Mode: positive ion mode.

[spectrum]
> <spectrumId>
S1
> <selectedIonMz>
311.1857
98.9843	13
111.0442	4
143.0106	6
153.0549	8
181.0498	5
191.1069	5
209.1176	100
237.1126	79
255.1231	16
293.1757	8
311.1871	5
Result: C17H27O5+; most likely C17H26O5 as [M+H]+. No structure assigned. Eluted at 561 s.
Peaks: 111.0442 = C6H7O2+ | 153.0549 = C8H9O3+ (C9H18O2 lost) | 181.0498 = C9H9O4+ (C8H18O lost) | 191.1069 = C12H15O2+ (C5H12O3 lost) | 209.1176 = C12H17O3+ (C5H10O2 lost) | 237.1126 = C13H17O4+ (C4H10O lost) | 255.1231 = C13H19O5+ (C4H8 lost) | 293.1757 = C17H25O4+ (H2O lost) | 311.1871 = C17H27O5+ precursor

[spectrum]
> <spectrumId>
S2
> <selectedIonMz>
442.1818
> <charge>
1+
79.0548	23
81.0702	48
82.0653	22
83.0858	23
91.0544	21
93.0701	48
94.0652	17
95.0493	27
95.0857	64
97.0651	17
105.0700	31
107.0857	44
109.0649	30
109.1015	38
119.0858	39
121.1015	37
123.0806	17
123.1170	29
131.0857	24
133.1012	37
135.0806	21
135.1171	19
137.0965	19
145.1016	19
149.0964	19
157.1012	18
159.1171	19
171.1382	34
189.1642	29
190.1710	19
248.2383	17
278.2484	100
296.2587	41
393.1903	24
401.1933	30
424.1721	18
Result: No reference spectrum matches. Formula: undetermined. Losses from the precursor: H2O to 424.1721. Low-mass fragments fit 171.1382 C10H19O2+, 159.1171 C12H15+, 157.1012 C12H13+, 149.0964 C10H13O+, 145.1016 C11H13+, 137.0965 C9H13O+, 135.1171 C10H15+, 135.0806 C9H11O+, 133.1012 C10H13+, 131.0857 C10H11+, 123.1170 C9H15+, 123.0806 C8H11O+, 121.1015 C9H13+, 119.0858 C9H11+, 109.1015 C8H13+, 109.0649 C7H9O+, 107.0857 C8H11+, 105.0700 C8H9+, 97.0651 C6H9O+, 95.0857 C7H11+, 95.0493 C6H7O+, 94.0652 C6H8N+, 93.0701 C7H9+, 91.0544 C7H7+, 83.0858 C6H11+, 82.0653 C5H8N+, 81.0702 C6H9+, 79.0548 C6H7+. Commonly read as 91.0544 (benzyl or tropylium), though other structures fit. Eluted at 559 s.

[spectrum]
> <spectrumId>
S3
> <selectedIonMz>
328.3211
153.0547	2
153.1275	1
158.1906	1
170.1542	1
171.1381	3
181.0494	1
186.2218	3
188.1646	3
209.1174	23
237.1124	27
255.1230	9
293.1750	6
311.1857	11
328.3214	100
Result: Best ion formula, uncertain: C20H42NO2+. Eluted at 554 s.

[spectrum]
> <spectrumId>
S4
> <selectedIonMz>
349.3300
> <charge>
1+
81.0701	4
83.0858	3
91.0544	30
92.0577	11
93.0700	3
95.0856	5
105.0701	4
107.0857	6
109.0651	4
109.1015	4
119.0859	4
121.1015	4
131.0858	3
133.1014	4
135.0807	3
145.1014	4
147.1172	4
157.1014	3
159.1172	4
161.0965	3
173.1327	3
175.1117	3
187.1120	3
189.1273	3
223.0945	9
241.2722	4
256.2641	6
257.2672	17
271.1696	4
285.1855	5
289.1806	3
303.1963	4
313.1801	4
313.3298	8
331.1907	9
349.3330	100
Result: Best ion formula, uncertain: C23H42NO+. The selected precursor is its M+1 isotope peak. Eluted at 565 s.

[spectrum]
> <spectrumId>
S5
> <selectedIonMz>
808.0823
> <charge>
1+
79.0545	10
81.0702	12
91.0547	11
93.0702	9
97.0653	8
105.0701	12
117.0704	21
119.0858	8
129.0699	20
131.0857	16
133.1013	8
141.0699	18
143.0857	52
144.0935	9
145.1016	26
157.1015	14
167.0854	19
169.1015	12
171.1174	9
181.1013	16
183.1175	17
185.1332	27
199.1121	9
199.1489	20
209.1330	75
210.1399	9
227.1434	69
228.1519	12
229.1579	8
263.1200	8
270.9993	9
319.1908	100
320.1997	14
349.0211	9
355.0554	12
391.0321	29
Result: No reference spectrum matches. Formula: undetermined. Low-mass fragments fit 171.1174 C13H15+, 169.1015 C13H13+, 157.1015 C12H13+, 145.1016 C11H13+, 143.0857 C11H11+, 141.0699 C11H9+, 133.1013 C10H13+, 131.0857 C10H11+, 129.0699 C10H9+, 119.0858 C9H11+, 117.0704 C9H9+, 105.0701 C8H9+, 97.0653 C6H9O+, 93.0702 C7H9+, 91.0547 C7H7+, 81.0702 C6H9+, 79.0545 C6H7+. Eluted at 563 s.

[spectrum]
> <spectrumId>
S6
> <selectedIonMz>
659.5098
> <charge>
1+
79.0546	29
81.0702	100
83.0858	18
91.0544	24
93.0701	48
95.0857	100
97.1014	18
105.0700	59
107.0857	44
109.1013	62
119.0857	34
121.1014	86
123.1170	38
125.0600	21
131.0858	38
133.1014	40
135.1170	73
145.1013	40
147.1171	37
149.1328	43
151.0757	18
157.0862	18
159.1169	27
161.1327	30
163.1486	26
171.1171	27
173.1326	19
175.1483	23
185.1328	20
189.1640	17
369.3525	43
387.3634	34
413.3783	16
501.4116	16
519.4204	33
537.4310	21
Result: Best ion formula, uncertain: C37H71O9+. Another ion of the same compound would help confirm this. Eluted at 563 s.
Peaks: 79.0546 = C6H7+ | 81.0702 = C6H9+ | 83.0858 = C6H11+ | 91.0544 = C7H7+ | 93.0701 = C7H9+ | 95.0857 = C7H11+ | 97.1014 = C7H13+ | 105.0700 = C8H9+ | 107.0857 = C8H11+ | 109.1013 = C8H13+ | 119.0857 = C9H11+ | 121.1014 = C9H13+ | 123.1170 = C9H15+ | 125.0600 = C7H9O2+ | 131.0858 = C10H11+ | 133.1014 = C10H13+ | 135.1170 = C10H15+ | 145.1013 = C11H13+ | 147.1171 = C11H15+ | 149.1328 = C11H17+ | 151.0757 = C9H11O2+ | 157.0862 = C8H13O3+ | 159.1169 = C12H15+ | 161.1327 = C12H17+ | 163.1486 = C12H19+ | 171.1171 = C13H15+ | 173.1326 = C13H17+ | 175.1483 = C13H19+ | 185.1328 = C14H17+ | 189.1640 = C14H21+

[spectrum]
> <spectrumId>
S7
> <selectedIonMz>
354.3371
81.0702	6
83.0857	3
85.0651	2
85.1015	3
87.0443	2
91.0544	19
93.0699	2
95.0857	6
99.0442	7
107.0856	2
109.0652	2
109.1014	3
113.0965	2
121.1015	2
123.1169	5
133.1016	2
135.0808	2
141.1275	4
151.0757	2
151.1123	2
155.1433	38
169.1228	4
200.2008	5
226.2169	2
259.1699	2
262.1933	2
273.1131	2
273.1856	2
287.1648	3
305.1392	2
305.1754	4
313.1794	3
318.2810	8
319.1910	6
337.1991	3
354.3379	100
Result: Best ion formula, uncertain: C22H44NO2+. This scan alone may not settle the call. Eluted at 561 s.
Peaks: 81.0702 = C6H9+ | 83.0857 = C6H11+ | 85.0651 = C5H9O+ | 85.1015 = C6H13+ | 87.0443 = C4H7O2+ | 91.0544 = C7H7+ | 93.0699 = C7H9+ | 95.0857 = C7H11+ | 99.0442 = C5H7O2+ | 107.0856 = C8H11+ | 109.0652 = C7H9O+ | 109.1014 = C8H13+ | 113.0965 = C7H13O+ | 121.1015 = C9H13+ | 123.1169 = C9H15+ | 133.1016 = C10H13+ | 135.0808 = C9H11O+ | 141.1275 = C9H17O+ | 151.1123 = C10H15O+ | 155.1433 = C10H19O+ (C12H25NO lost) | 169.1228 = C10H17O2+ (C12H27N lost) | 200.2008 = C12H26NO+ (C10H18O lost) | 226.2169 = C14H28NO+ (C8H16O lost) | 354.3379 = C22H44NO2+ precursor

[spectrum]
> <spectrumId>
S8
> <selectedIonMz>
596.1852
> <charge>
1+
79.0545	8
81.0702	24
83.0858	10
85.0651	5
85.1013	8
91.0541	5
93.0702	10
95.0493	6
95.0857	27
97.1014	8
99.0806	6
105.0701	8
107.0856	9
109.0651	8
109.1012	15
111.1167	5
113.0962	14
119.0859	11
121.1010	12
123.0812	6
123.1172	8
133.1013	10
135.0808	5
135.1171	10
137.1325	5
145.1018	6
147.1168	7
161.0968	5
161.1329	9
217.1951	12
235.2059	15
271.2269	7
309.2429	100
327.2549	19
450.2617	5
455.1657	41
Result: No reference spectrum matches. Formula: undetermined. Losses from the precursor: C2H8NO4P to 455.1657. Low-mass fragments fit 161.1329 C12H17+, 147.1168 C11H15+, 135.1171 C10H15+, 133.1013 C10H13+, 123.1172 C9H15+, 121.1010 C9H13+, 119.0859 C9H11+, 113.0962 C7H13O+, 111.1167 C8H15+, 109.1012 C8H13+, 109.0651 C7H9O+, 107.0856 C8H11+, 105.0701 C8H9+, 99.0806 C6H11O+, 97.1014 C7H13+, 95.0857 C7H11+, 95.0493 C6H7O+, 93.0702 C7H9+, 85.1013 C6H13+, 85.0651 C5H9O+, 83.0858 C6H11+, 81.0702 C6H9+, 79.0545 C6H7+. Eluted at 539 s.

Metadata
Source given for the study: environmental samples
MS platform: Q Exactive
Material: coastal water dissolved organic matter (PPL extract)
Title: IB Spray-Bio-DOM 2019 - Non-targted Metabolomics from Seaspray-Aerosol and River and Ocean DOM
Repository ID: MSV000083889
